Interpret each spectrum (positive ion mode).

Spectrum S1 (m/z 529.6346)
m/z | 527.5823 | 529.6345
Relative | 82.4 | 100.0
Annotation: Reads as inorganic or metal-containing ion. Eluted at 7.3 min.

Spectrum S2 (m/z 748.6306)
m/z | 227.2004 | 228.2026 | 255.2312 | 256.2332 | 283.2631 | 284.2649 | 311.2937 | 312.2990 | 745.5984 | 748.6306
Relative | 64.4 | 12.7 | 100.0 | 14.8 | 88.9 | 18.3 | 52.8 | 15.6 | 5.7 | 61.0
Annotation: Candidate ion formulas, none certain: C42H86NO9+, score 0.63. Under C42H86NO9+: main product ions: 311.2937 C20H39O2+, 283.2631 C18H35O2+, 255.2312 C16H31O2+, 227.2004 C14H27O2+. Eluted at 10.1 min.

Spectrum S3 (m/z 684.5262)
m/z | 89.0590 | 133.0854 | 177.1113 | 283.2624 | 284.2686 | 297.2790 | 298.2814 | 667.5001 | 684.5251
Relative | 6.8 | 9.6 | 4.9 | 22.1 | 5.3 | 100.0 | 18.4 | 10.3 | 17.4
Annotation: Mass differences fit NH3 to 667.5001. Fragments with one fitting formula: 89.0590 C4H9O2+. Eluted at 7.1 min.

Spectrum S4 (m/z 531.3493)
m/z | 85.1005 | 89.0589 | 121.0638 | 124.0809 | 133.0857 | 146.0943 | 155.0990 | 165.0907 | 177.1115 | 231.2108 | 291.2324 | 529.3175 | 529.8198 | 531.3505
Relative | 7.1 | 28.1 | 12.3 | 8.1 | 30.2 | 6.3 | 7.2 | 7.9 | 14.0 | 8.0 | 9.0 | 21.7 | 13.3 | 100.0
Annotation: Fragments with one fitting formula: 133.0857 C6H13O3+, 89.0589 C4H9O2+, 85.1005 C6H13+. Eluted at 5.4 min.

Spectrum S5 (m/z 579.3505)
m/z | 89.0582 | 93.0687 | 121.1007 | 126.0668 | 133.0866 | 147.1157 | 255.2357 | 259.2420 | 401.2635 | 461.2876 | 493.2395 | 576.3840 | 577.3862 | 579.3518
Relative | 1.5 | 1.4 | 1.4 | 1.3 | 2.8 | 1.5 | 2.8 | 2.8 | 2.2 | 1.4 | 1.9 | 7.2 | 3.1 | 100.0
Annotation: Fragments with one fitting formula: 147.1157 C11H15+, 121.1007 C9H13+, 93.0687 C7H9+. Eluted at 5.9 min.

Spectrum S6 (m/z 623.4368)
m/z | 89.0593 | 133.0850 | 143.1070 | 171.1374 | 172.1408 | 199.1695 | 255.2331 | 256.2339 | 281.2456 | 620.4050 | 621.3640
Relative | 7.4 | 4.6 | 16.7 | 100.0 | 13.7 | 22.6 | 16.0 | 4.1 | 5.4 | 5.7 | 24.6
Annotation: Likely formula C32H62O11 ([M+H]+, ion C32H63O11+). Class: Fatty Acyls. Another ion of the same compound would help confirm this. Eluted at 6.3 min.
Annotated peaks: 89.0593 C4H9O2+; 133.0850 C6H13O3+; 143.1070 C8H15O2+; 171.1374 C10H19O2+; 199.1695 C12H23O2+; 281.2456 C18H33O2+

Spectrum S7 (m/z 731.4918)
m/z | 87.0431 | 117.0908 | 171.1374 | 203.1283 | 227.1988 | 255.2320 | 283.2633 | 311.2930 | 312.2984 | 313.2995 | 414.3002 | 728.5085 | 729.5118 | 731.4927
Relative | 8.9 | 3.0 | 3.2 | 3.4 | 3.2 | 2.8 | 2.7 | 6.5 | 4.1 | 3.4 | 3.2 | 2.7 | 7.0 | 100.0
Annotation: Ion formula probably C37H72NaO12+. Another ion of the same compound would help confirm this. Eluted at 7.8 min.
Annotated peaks: 87.0431 C4H7O2+; 117.0908 C6H13O2+; 171.1374 C10H19O2+; 227.1988 C14H27O2+; 255.2320 C16H31O2+; 283.2633 C18H35O2+; 311.2930 C20H39O2+; 731.4927 precursor

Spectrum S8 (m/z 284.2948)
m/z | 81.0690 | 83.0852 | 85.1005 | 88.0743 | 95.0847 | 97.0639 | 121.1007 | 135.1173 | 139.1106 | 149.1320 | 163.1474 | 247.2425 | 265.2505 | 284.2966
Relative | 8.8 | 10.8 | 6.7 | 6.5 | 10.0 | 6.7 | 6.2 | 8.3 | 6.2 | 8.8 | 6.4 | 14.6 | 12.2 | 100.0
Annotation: Candidate ion formulas, none certain: C18H38NO+, score 0.41. Fragments with one fitting formula: 88.0743 C4H10NO+, 85.1005 C6H13+, 83.0852 C6H11+, 81.0690 C6H9+. Eluted at 7.1 min.

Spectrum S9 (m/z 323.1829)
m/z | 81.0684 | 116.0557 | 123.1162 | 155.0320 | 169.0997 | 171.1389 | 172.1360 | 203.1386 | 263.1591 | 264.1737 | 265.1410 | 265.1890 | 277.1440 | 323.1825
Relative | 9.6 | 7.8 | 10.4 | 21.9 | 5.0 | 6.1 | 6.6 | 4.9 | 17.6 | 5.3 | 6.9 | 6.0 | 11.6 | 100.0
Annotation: Ion formula probably C16H28NaO5+. Eluted at 4.1 min.

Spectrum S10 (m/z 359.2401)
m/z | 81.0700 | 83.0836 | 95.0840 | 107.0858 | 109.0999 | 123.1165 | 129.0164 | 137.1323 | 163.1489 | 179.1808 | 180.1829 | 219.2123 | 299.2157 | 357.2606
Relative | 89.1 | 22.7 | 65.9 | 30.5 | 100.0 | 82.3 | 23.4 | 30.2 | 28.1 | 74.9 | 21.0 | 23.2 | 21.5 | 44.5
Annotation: Fragments with one fitting formula: 137.1323 C10H17+, 123.1165 C9H15+, 107.0858 C8H11+, 81.0700 C6H9+. Eluted at 5.2 min.

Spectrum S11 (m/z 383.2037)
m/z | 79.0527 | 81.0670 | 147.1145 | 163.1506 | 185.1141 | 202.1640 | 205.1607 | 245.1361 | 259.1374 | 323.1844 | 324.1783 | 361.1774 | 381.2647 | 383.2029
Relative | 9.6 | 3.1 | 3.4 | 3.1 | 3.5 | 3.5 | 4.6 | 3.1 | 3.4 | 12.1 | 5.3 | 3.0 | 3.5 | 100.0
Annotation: Ion formula probably C18H32NaO7+. Eluted at 4.3 min.

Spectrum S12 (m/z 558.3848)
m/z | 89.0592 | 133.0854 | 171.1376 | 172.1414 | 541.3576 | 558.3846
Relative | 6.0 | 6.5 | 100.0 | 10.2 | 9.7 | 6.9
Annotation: [M+NH4]+ of C26H52O11, probably CCCCCCCC(=O)OCCOCCOCCOCCOCCOCCOCCOCCOCCO. Class: Fatty Acyls. Eluted at 3.9 min.
Annotated peaks: 89.0592 C4H9O2+; 133.0854 C6H13O3+; 171.1376 C10H19O2+; 541.3576 C26H53O11+ loss of NH3; 558.3846 precursor
Structure candidates for C26H52O11 [M+NH4]+, most likely first: CCCCCCCC(=O)OCCOCCOCCOCCOCCOCCOCCOCCOCCO: 0.74; CCCCC(CC)C(=O)OCCOCCOCCOCCOCCOCCOCCOCCOCCO: 0.05; something else: 0.21

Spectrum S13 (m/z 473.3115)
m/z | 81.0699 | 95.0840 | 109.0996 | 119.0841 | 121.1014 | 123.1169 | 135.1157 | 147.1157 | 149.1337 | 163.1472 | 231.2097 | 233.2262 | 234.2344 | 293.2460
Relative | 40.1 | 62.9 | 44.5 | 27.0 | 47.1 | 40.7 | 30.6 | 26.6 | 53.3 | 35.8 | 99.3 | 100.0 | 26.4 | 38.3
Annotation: Ion formula probably C25H45O8+. Another ion of the same compound would help confirm this. Eluted at 5.7 min.
Annotated peaks: 81.0699 C6H9+; 95.0840 C7H11+; 119.0841 C9H11+; 121.1014 C9H13+; 123.1169 C9H15+; 135.1157 C10H15+; 147.1157 C11H15+; 163.1472 C12H19+; 231.2097 C17H27+; 233.2262 C17H29+; 293.2460 C19H33O2+ loss of C6H12O6

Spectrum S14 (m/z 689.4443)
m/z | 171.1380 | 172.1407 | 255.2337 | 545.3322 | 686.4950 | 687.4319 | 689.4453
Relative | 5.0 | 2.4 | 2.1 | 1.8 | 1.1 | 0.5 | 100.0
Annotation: Ion formula probably C34H66NaO12+. Another ion of the same compound would help confirm this. Eluted at 6.2 min.

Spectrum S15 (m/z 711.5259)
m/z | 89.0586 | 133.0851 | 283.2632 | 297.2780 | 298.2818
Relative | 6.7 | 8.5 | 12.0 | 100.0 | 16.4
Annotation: Ion formula probably C37H75O12+. Another ion of the same compound would help confirm this. Eluted at 7.1 min.
Annotated peaks: 89.0586 C4H9O2+; 133.0851 C6H13O3+; 283.2632 C18H35O2+; 297.2780 C19H37O2+

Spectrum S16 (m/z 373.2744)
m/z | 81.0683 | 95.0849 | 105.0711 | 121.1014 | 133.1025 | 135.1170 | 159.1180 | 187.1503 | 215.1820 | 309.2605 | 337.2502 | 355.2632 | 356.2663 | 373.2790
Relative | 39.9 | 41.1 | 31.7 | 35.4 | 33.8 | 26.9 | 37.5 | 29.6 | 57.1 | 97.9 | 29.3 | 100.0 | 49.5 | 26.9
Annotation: Ion formula C24H37O3+; adduct and structure open. Eluted at 5.6 min.

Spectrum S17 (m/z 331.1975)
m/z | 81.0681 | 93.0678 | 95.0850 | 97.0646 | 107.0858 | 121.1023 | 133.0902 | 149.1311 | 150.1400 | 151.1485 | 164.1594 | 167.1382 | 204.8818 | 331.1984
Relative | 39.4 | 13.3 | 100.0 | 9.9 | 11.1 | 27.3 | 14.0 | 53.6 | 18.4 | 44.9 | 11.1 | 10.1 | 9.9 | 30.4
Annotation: Fragments with one fitting formula: 151.1485 C11H19+, 149.1311 C11H17+, 107.0858 C8H11+, 95.0850 C7H11+. Eluted at 4.3 min.

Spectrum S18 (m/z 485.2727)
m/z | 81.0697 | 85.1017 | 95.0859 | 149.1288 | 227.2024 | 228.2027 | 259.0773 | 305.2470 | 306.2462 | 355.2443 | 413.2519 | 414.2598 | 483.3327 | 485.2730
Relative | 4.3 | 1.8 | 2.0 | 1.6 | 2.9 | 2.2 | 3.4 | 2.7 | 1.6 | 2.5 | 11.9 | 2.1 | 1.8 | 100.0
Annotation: Fragments with one fitting formula: 95.0859 C7H11+, 85.1017 C6H13+, 81.0697 C6H9+. Eluted at 5.8 min.

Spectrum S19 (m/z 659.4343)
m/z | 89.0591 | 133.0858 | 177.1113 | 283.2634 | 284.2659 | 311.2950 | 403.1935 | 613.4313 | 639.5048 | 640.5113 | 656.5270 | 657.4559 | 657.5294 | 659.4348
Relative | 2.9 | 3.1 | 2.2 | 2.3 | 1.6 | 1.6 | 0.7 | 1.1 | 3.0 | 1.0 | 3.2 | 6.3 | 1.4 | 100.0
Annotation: Fragments with one fitting formula: 133.0858 C6H13O3+, 89.0591 C4H9O2+. Eluted at 7.2 min.

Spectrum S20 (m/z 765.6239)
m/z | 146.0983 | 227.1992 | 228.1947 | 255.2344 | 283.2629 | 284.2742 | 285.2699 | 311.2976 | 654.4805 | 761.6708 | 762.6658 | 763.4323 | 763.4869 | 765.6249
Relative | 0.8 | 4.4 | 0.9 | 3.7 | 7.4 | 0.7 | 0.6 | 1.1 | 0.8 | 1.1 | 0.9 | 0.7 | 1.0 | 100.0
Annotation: Ion formula probably C46H85O8+. This scan alone may not settle the call. Eluted at 9.6 min.
Annotated peaks: 227.1992 C14H27O2+; 283.2629 C18H35O2+; 765.6249 precursor

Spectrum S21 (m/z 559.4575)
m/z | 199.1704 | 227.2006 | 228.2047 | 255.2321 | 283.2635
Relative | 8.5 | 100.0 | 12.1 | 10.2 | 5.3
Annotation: Ion formula probably C32H63O7+. Eluted at 8.7 min.
Annotated peaks: 227.2006 C14H27O2+; 255.2321 C16H31O2+; 283.2635 C18H35O2+
Structure candidates for C32H62O7 [M+H]+, most likely first: CCCCCCCCCCCC(=O)OCCOCCOCCOCCOC(=O)CCCCCCCCCCC: 0.43; something else: 0.57

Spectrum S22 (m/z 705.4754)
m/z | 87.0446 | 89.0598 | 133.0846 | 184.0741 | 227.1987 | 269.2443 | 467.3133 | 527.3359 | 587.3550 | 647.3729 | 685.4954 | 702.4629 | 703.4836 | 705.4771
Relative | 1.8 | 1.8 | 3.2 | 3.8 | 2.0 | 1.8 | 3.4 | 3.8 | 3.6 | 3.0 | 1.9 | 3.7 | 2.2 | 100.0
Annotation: Fragments with one fitting formula: 89.0598 C4H9O2+, 87.0446 C4H7O2+. Eluted at 6.4 min.

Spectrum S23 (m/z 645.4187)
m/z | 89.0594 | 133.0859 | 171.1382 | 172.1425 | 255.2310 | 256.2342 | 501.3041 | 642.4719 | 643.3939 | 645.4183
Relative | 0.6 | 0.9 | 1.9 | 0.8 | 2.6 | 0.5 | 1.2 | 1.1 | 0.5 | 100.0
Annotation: [M+Na]+ of C32H62O11; a weak lead is CCCCCCCC(=O)OCCOCCOCCOCCOCCOCCOCCOCCOC(=O)CCCCCCC or something close to it. Class: Fatty Acyls. Eluted at 6.3 min.
Annotated peaks: 89.0594 C4H9O2+; 133.0859 C6H13O3+; 171.1382 C10H19O2+; 255.2310 C16H31O2+; 501.3041 C24H46NaO9+ loss of C8H16O2; 645.4183 precursor
Structure candidates for C32H62O11 [M+Na]+, most likely first: CCCCCCCC(=O)OCCOCCOCCOCCOCCOCCOCCOCCOC(=O)CCCCCCC: 0.30; CCCCC(CC)C(=O)OCCOCCOCCOCCOCCOCCOCCOCCOC(=O)C(CC)CCCC: 0.25; CCCCCCCC(=O)OCCOCCOCCOCCOCCOCCOCCOCCOC(=O)C(CC)CCCC: 0.07; something else: 0.38

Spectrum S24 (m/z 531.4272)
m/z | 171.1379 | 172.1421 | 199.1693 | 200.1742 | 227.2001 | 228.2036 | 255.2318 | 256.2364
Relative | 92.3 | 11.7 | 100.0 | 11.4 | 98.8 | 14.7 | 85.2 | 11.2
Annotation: Ion formula probably C30H59O7+. Eluted at 8.3 min.
Annotated peaks: 171.1379 C10H19O2+; 199.1693 C12H23O2+; 227.2001 C14H27O2+; 255.2318 C16H31O2+
Structure candidates for C30H58O7 [M+H]+, most likely first: CCCCCCCCCCCC(=O)OCCOCCOCCOCCOC(=O)CCCCCCCCC: 0.48; something else: 0.52

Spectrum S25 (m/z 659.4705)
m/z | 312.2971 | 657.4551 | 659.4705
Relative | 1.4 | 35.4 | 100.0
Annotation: Likely formula C34H68O10 ([M+Na]+, ion C34H68NaO10+). Eluted at 7.6 min.

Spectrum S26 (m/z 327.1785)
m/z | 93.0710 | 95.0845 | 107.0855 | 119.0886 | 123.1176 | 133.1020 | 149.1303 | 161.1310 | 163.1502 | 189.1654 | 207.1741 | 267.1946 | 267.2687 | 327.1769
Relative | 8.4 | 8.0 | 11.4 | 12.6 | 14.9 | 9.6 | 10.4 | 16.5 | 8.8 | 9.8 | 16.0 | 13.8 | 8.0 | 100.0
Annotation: Fragments with one fitting formula: 107.0855 C8H11+, 95.0845 C7H11+. Eluted at 4.3 min.

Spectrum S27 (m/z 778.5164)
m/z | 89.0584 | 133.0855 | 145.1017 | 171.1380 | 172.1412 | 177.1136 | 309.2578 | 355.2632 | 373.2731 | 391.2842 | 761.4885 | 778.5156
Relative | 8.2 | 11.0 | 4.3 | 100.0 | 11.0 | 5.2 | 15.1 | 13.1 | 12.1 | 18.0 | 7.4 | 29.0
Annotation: Tentatively CCCCCCCC(=O)OCCOCCOCCOCCOCCOCCOCCOCCOCCOCCOCCOCCOCCOCCO (C36H72O16, [M+NH4]+). Class: Fatty Acyls. Eluted at 4.0 min.
Annotated peaks: 89.0584 C4H9O2+; 133.0855 C6H13O3+; 171.1380 C10H19O2+; 309.2578 C23H33+; 355.2632 C24H35O2+; 373.2731 C24H37O3+; 391.2842 C24H39O4+; 761.4885 C36H73O16+ loss of NH3; 778.5156 precursor
Structure candidates for C36H72O16 [M+NH4]+, most likely first: CCCCCCCC(=O)OCCOCCOCCOCCOCCOCCOCCOCCOCCOCCOCCOCCOCCOCCO: 0.68; CCCCC(CC)C(=O)OCCOCCOCCOCCOCCOCCOCCOCCOCCOCCOCCOCCOCCOCCO: 0.04; something else: 0.28

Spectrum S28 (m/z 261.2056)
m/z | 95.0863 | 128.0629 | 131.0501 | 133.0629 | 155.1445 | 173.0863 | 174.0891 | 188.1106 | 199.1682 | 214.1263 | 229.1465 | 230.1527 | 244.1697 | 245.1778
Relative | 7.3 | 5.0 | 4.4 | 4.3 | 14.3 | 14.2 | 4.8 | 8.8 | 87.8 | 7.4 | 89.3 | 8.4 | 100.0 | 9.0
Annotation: Ion formula probably C14H29O4+. This scan alone may not settle the call. Much of the strong signal is not assigned to this ion. Eluted at 4.5 min.

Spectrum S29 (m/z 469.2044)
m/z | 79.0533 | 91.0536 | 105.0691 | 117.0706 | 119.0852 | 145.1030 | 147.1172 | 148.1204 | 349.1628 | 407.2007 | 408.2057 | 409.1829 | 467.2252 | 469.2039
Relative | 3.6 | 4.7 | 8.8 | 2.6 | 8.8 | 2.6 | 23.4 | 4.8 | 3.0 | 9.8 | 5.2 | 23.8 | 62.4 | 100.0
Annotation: Likely formula C21H34O10 ([M+Na]+, ion C21H34NaO10+). Another ion of the same compound would help confirm this. Eluted at 3.8 min.
Annotated peaks: 79.0533 C6H7+; 91.0536 C7H7+; 105.0691 C8H9+; 119.0852 C9H11+; 147.1172 C11H15+; 407.2007 C20H32NaO7+ loss of CH2O3; 469.2039 precursor

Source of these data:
Sample origin: Homo sapiens
Instrument: maXis
Preparation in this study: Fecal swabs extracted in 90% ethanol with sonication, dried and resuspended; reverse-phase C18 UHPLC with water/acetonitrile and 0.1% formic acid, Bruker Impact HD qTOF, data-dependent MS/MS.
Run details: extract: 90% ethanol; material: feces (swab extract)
Data set: AMG 500 09202016
Keywords: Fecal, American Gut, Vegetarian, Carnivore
